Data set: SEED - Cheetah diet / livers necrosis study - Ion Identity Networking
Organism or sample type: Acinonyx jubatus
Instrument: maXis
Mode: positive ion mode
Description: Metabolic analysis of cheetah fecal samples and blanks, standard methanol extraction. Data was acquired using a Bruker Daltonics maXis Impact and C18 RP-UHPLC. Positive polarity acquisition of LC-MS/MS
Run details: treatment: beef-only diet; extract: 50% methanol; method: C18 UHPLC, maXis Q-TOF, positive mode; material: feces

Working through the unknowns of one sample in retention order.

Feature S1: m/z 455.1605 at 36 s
122.060 (100, C7H8NO+), 189.070 (93), 174.060 (72, C7H12NO2S+), 323.107 (58), 193.098 (42, C10H13N2O2+), 128.053 (34, C6H10NS+), 191.084 (20), 160.044 (12, C6H10NO2S+), 324.111 (11), 190.074 (10), 305.098 (9, C15H17N2O3S+ (C4H10N2O4 lost)), 107.049 (9, C7H7O+), 123.063 (8), 163.088 (8, C9H11N2O+), 229.065 (8), 277.102 (6), 295.112 (6, C14H19N2O3S+ (C5H8N2O4 lost)), 146.064 (6, C6H12NOS+), 100.039 (6, C4H6NO2+), 194.101 (5), 217.063 (5), 220.109 (4, C11H14N3O2+)
Likely formula C19H26N4O7S ([M+H]+, ion C19H27N4O7S+). Confidence 0.82.
Candidates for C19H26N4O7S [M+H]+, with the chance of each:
- CC(N)C(=O)NC(C(=O)NC(C(=O)O)C1NC(C(=O)O)C(C)(C)S1)c1ccc(O)cc1 (in silico) 10%
- other 90%

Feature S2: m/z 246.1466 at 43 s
86.096 (100, C5H12N+ (C5H8N2O4 lost)), 132.103 (92, C6H14NO2+ (C4H6N2O2 lost)), 143.119 (34, C7H15N2O+ (C3H5NO3 lost)), 107.049 (17, C7H7O+ (C3H13N3O3 lost)), 87.056 (14, C3H7N2O+ (C7H13NO3 lost)), 114.040 (12), 122.061 (11, C7H8NO+ (C3H12N2O3 lost)), 115.051 (9, C4H7N2O2+ (C6H13NO2 lost)), 189.124 (8, C8H17N2O3+ (C2H3NO lost)), 87.100 (7), 74.023 (6, C2H4NO2+ (C8H16N2O2 lost)), 130.086 (6, C6H12NO2+ (C4H8N2O2 lost)), 70.065 (5, C4H8N+ (C6H12N2O4 lost)), 144.123 (5), 190.127 (5), 201.123 (4, C9H17N2O3+ (CH3NO lost)), 116.069 (4, C5H10NO2+ (C5H10N2O2 lost)), 120.079 (4), 162.057 (4)
Tentatively Gly-Gly-Leu, CC(C)CC(NC(=O)CNC(=O)CN)C(=O)O or a related isomer (C10H19N3O4, [M+H]+). Likely class: Carboxylic acids and derivatives. Confidence 0.59.
Candidates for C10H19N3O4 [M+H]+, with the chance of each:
- Gly-Gly-Leu, CC(C)CC(NC(=O)CNC(=O)CN)C(=O)O 59%
- Gly-Gly-Ile, CCC(C)C(NC(=O)CNC(=O)CN)C(=O)O 4%
- other 37%

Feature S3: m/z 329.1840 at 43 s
116.072 (100, C5H10NO2+), 173.093 (88, C7H13N2O3+ (C7H12N2O2 lost)), 129.103 (56, C6H13N2O+), 72.081 (18, C4H10N+), 117.075 (12), 282.146 (12, C13H20N3O4+ (CH5NO lost)), 311.172 (7, C14H23N4O4+ (H2O lost)), 174.096 (7), 127.085 (6), 120.082 (6, C8H10N+), 156.065 (6), 210.060 (5), 160.045 (5), 110.070 (5), 156.085 (5), 70.065 (4, C4H8N+), 157.098 (4, C7H13N2O2+ (C7H12N2O3 lost))
Likely formula C14H24N4O5 ([M+H]+, ion C14H25N4O5+). Confidence 0.85.
Candidates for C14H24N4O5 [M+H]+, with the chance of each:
- CC(C)C(NC(=O)CN)C(=O)NCC(=O)N1CCCC1C(=O)O (in silico) 17%
- other 83%

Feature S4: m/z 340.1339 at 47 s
189.070 (100, C7H13N2O2S+ (C8H9NO2 lost)), 107.049 (36, C7H7O+), 160.044 (30, C6H10NO2S+ (C9H12N2O2 lost)), 114.038 (12, C5H8NS+), 323.107 (11, C15H19N2O4S+ (NH3 lost)), 163.087 (11, C9H11N2O+ (C6H11NO3S lost)), 190.073 (8), 143.064 (8, C6H11N2S+ (C9H11NO4 lost)), 305.097 (7, C15H17N2O3S+ (H2O + NH3 lost)), 128.053 (7, C6H10NS+), 122.061 (7, C7H8NO+), 126.038 (6, C6H8NS+), 191.078 (6), 136.077 (5, C8H10NO+), 174.059 (5, C7H12NO2S+ (C8H10N2O2 lost)), 133.030 (5, C8H5O2+), 201.072 (4, C8H13N2O2S+ (C7H9NO2 lost))
[M+H]+ of C15H21N3O4S; best candidate, uncertain: CC1(C)SC(CNC(=O)C(N)c2ccc(O)cc2)NC1C(=O)O. Confidence 0.63.
Candidates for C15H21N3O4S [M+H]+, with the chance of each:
- CC1(C)SC(CNC(=O)C(N)c2ccc(O)cc2)NC1C(=O)O 63%
- other 37%

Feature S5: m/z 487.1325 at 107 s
160.044 (100, C6H10NO2S+), 114.037 (22, C5H8NS+), 349.085 (19), 162.055 (17, C9H8NO2+), 161.047 (14), 134.062 (14), 293.063 (10), 174.059 (10, C7H12NO2S+), 275.065 (10), 332.065 (9, C13H18NO5S2+ (C6H9N3O2 lost)), 107.050 (9, C7H7O+), 217.062 (9), 160.008 (8, C5H6NO3S+), 122.025 (8, C6H4NO2+), 123.065 (7, C4H11O4+), 122.062 (6, C7H8NO+), 171.020 (6), 190.044 (6, C9H8N3S+), 322.065 (6), 350.090 (6), 321.057 (6), 256.048 (5)
Ion formula probably C19H27N4O7S2+. Confidence 0.69.

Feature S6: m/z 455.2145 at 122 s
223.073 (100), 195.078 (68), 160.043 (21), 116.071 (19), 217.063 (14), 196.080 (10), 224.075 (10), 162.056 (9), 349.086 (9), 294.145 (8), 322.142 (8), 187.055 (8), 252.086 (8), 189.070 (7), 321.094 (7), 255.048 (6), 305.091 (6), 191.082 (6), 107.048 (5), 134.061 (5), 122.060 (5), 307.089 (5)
Likely calcium adduct ion: CaC16H37N3O9+. Confidence 0.50.

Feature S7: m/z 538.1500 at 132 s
198.060 (100), 151.100 (46), 136.077 (32, C8H10NO+), 168.102 (29, C9H14NO2+), 165.067 (25, C8H9N2O2+), 195.023 (25), 180.049 (22, C9H10NOS+), 199.061 (16), 181.056 (12), 150.092 (11, C9H12NO+), 152.103 (9), 160.043 (8, C6H10NO2S+), 196.028 (8), 341.098 (8), 121.091 (5), 318.072 (5, C14H12N3O6+), 137.078 (5), 200.060 (5, C5H14NO5S+)
Ion formula probably C23H28N3O10S+. Confidence 0.58.

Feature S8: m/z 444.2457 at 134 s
217.120 (100, C9H17N2O4+), 218.120 (21, C13H16NO2+), 160.045 (16), 86.096 (12, C5H12N+), 70.065 (11, C4H8N+), 116.069 (8), 136.074 (5), 198.086 (5), 159.077 (5, C6H11N2O3+), 129.101 (5)
Likely formula C19H33N5O7 ([M+H]+, ion C19H34N5O7+). This scan alone may not settle the call. Confidence 0.74.

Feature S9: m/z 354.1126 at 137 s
122.060 (100, C7H8NO+), 160.043 (91, C6H10NO2S+ (C9H10N2O3 lost)), 114.038 (31, C5H8NS+), 150.055 (17, C8H8NO2+), 161.044 (11), 309.092 (10, C14H17N2O4S+ (CH3NO lost)), 217.066 (9, C8H13N2O3S+ (C7H7NO2 lost)), 116.072 (8, C5H10NO2+), 129.104 (6, C6H13N2O+), 255.041 (5), 84.079 (5), 167.083 (5, C8H11N2O2+ (C7H9NO3S lost)), 189.070 (4), 70.065 (4, C4H8N+), 126.027 (4), 198.072 (4)
Ion formula probably C15H20N3O5S+. Confidence 0.54.

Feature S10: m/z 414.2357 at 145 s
168.049 (100), 286.177 (93, C13H24N3O4+ (C5H8N2O2 lost)), 332.108 (74), 155.083 (73, C7H11N2O2+), 165.067 (63, C8H9N2O2+), 137.084 (50, C6H9N4+), 127.087 (49, C6H11N2O+), 299.129 (28), 70.064 (26, C4H8N+), 157.098 (24, C7H13N2O2+), 171.115 (22, C8H15N2O2+), 343.198 (18, C15H27N4O5+ (C3H5NO lost)), 129.102 (17), 136.076 (17, C8H10NO+), 287.180 (17), 143.118 (16, C7H15N2O+), 189.124 (15, C8H17N2O3+), 333.110 (14), 212.104 (13, C9H14N3O3+), 72.080 (13, C4H10N+), 86.096 (13, C5H12N+), 156.084 (11)
Ion formula probably C18H32N5O6+. This scan alone may not settle the call. Confidence 0.70.

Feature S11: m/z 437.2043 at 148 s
223.073 (100, C10H11N2O4+), 195.078 (94, C9H11N2O3+), 196.081 (13), 116.071 (10, C5H10NO2+), 224.074 (10), 294.146 (9, C14H20N3O4+ (C6H9NO3 lost)), 232.148 (6), 120.080 (6, C8H10N+)
Ion formula probably C20H29N4O7+. Confidence 0.58.

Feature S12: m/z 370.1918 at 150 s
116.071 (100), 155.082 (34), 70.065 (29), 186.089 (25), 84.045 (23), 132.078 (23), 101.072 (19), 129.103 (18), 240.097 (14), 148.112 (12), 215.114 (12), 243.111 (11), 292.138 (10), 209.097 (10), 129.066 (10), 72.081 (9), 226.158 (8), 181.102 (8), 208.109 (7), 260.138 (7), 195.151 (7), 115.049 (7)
Small ions: 116.071 C5H10NO2+, 101.072 C4H9N2O+, 72.081 C4H10N+, 70.065 C4H8N+.

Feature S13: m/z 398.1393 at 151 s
160.044 (100, C6H10NO2S+), 349.087 (40, C16H17N2O5S+ (CH7NO lost)), 114.037 (35, C5H8NS+), 217.063 (33, C11H9N2O3+ (C6H15NO3S lost)), 249.087 (26, C12H13N2O4+ (C5H11NO2S lost)), 255.043 (24, C10H11N2O4S+ (C7H13NO2 lost)), 187.055 (23), 127.052 (21, C5H7N2O2+), 162.054 (20), 107.049 (19, C7H7O+), 301.120 (19), 134.061 (18, C8H8NO+), 194.082 (16, C10H12NO3+), 189.068 (16), 243.043 (15, C9H11N2O4S+ (C8H13NO2 lost)), 331.076 (14, C16H15N2O4S+ (CH9NO2 lost)), 221.094 (14), 247.075 (13, C9H15N2O4S+ (C8H9NO2 lost)), 161.045 (10), 335.105 (10, C16H19N2O4S+ (CH5NO2 lost)), 350.088 (10), 190.051 (9, C10H8NO3+)
Ion formula probably C17H24N3O6S+. Confidence 0.70.
Candidates, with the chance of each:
- COC(=O)C(NC(=O)C(N)c1ccc(O)cc1)C1NC(C(=O)O)C(C)(C)S1 as [M+H]+ 30%
- COC1(NC(=O)Cc2ccccc2O)C(=O)N2C(C(=O)O)C(C)(C)SC21 as [M+NH4]+ 7%
- COC1(NC(=O)Cc2cccc(O)c2)C(=O)N2C(C(=O)O)C(C)(C)SC21 as [M+NH4]+ 3%
- COC1(NC(=O)COc2ccccc2)C(=O)N2C(C(=O)O)C(C)(C)SC21 as [M+NH4]+ 3%
- other 57%

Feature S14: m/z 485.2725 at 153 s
329.183 (100, C14H25N4O5+ (C7H12N2O2 lost)), 155.082 (100, C7H11N2O2+), 254.151 (29, C12H20N3O3+), 129.103 (21, C6H13N2O+), 330.186 (20), 70.064 (18, C4H8N+), 127.087 (16, C6H11N2O+), 157.098 (16, C7H13N2O2+), 175.109 (15, C7H15N2O3+), 232.131 (14, C9H18N3O4+), 226.156 (12, C11H20N3O2+), 212.104 (12, C9H14N3O3+), 156.086 (9), 311.173 (7, C14H23N4O4+ (C7H14N2O3 lost)), 255.155 (5), 283.177 (4), 118.086 (4, C5H12NO2+), 230.115 (4, C9H16N3O4+), 72.080 (4, C4H10N+)
Likely formula C21H36N6O7 ([M+H]+, ion C21H37N6O7+). Confidence 0.80.

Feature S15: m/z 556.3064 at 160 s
173.093 (100, C7H13N2O3+), 285.157 (98), 356.230 (52), 157.098 (51, C7H13N2O2+), 129.103 (49, C6H13N2O+), 213.124 (40, C10H17N2O3+), 228.135 (32, C10H18N3O3+), 116.070 (27, C5H10NO2+), 183.150 (25, C10H19N2O+), 384.225 (25), 211.146 (23, C11H19N2O2+), 413.253 (21), 214.122 (20), 282.184 (20), 183.114 (20, C9H15N2O2+), 257.163 (19, C11H21N4O3+), 286.161 (13), 227.102 (13, C10H15N2O4+), 441.246 (12), 339.205 (12), 200.142 (11), 342.178 (11)
Ion formula probably C24H42N7O8+. This scan alone may not settle the call. Confidence 0.72.

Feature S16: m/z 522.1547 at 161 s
346.123 (100, C17H20N3O3S+ (C6H8O6 lost)), 182.064 (32, C9H12NOS+), 347.126 (21), 165.067 (20, C8H9N2O2+), 522.154 (17, C23H28N3O9S+ precursor), 151.100 (10), 313.144 (10), 150.092 (9, C9H12NO+), 348.122 (6)
Likely formula C23H27N3O9S ([M+H]+, ion C23H28N3O9S+). Confidence 0.77.

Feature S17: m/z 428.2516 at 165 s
129.103 (100, C6H13N2O+), 157.098 (81, C7H13N2O2+), 214.120 (55, C9H16N3O3+), 116.071 (22, C5H10NO2+), 285.193 (22, C13H25N4O3+ (C6H9NO3 lost)), 120.012 (12), 72.081 (12, C4H10N+), 213.124 (11, C10H17N2O3+), 215.121 (11), 183.150 (9, C10H19N2O+), 110.072 (8, C5H8N3+), 252.106 (8), 158.100 (7), 267.180 (7), 130.106 (6), 122.060 (6, C7H8NO+), 169.099 (5, C8H13N2O2+), 313.189 (5, C14H25N4O4+ (C5H9NO2 lost)), 70.065 (5, C4H8N+), 173.095 (5), 187.109 (5, C8H15N2O3+), 270.120 (4, C10H16N5O4+ (C9H18O2 lost))
Tentatively CC(C)C(NC(=O)CN)C(=O)NCC(=O)NC(C(=O)N1CCCC1C(=O)O)C(C)C or a related isomer (C19H33N5O6, [M+H]+). Likely class: Polypeptides. Confidence 0.59.
Candidates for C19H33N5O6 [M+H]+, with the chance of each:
- CC(C)C(NC(=O)CN)C(=O)NCC(=O)NC(C(=O)N1CCCC1C(=O)O)C(C)C 59%
- other 41%

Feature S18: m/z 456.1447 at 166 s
160.043 (100, C6H10NO2S+), 349.087 (69, C16H17N2O5S+ (C3H9NO3 lost)), 217.063 (64), 187.054 (34), 185.057 (28, C7H9N2O4+), 255.045 (27, C10H11N2O4S+), 162.056 (27, C9H8NO2+), 252.088 (25), 189.068 (24, C10H9N2O2+), 321.091 (24), 114.037 (24, C5H8NS+), 134.060 (22, C8H8NO+), 307.094 (19), 146.045 (19, C5H8NO4+), 235.072 (17, C11H11N2O4+), 107.049 (16, C7H7O+), 350.091 (16), 279.099 (14), 305.084 (14), 243.046 (14), 331.076 (14, C16H15N2O4S+ (C3H11NO4 lost)), 275.084 (13)
Ion formula probably C19H26N3O8S+. Confidence 0.65.

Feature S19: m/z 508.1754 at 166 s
346.124 (100, C17H20N3O3S+ (C6H10O5 lost)), 182.065 (39, C9H12NOS+), 165.067 (26, C8H9N2O2+), 508.177 (25, C23H30N3O8S+ precursor), 347.127 (18), 151.100 (14), 150.092 (12, C9H12NO+), 313.143 (12), 348.126 (5), 183.067 (5), 312.135 (4, C17H18N3O3+ (C6H12O5S lost))
Ion formula probably C23H30N3O8S+. Confidence 0.63.
Candidates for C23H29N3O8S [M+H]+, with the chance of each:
- COc1cc2[nH]c(SCc3ncc(C)c(OC)c3C)nc2cc1OC1OC(CO)C(O)C(O)C1O (in silico) 11%
- other 89%

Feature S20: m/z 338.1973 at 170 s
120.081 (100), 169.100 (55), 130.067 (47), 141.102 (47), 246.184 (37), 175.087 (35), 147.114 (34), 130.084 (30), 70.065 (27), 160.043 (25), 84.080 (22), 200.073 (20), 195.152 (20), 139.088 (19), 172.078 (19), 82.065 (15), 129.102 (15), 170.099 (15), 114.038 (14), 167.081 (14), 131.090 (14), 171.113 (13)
Small ions: 130.067 C9H8N+, 84.080 C5H10N+, 70.065 C4H8N+.

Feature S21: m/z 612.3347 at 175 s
442.231 (100), 171.078 (65, C7H11N2O3+), 270.146 (62), 327.169 (39), 173.093 (35, C7H13N2O3+), 242.151 (30, C11H20N3O3+), 443.232 (25), 226.120 (13, C10H16N3O3+), 299.173 (13), 412.254 (12), 440.250 (11), 188.105 (11), 339.204 (11), 328.170 (10), 272.161 (9), 116.071 (8, C5H10NO2+), 143.082 (7, C6H11N2O2+), 424.221 (7), 172.082 (6), 341.188 (6), 143.119 (6, C7H15N2O+), 271.150 (6)
Ion formula probably C27H46N7O9+. Confidence 0.69.

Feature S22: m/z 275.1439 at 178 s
128.053 (100, C6H10NS+ (C6H13NO3 lost)), 174.059 (63, C7H12NO2S+ (C5H11NO lost)), 100.039 (17, C4H6NO2+ (C8H17NOS lost)), 102.090 (11, C5H12NO+ (C7H11NO2S lost)), 120.082 (10, C8H10N+ (C4H13NO3S lost)), 229.137 (7, C11H21N2OS+ (CH2O2 lost)), 130.049 (7), 129.058 (7), 275.144 (7, C12H23N2O3S+ precursor), 143.118 (7, C7H15N2O+ (C5H8O2S lost)), 175.062 (5), 146.063 (5, C6H12NOS+ (C6H11NO2 lost))
Ion formula probably C12H23N2O3S+. Confidence 0.61.
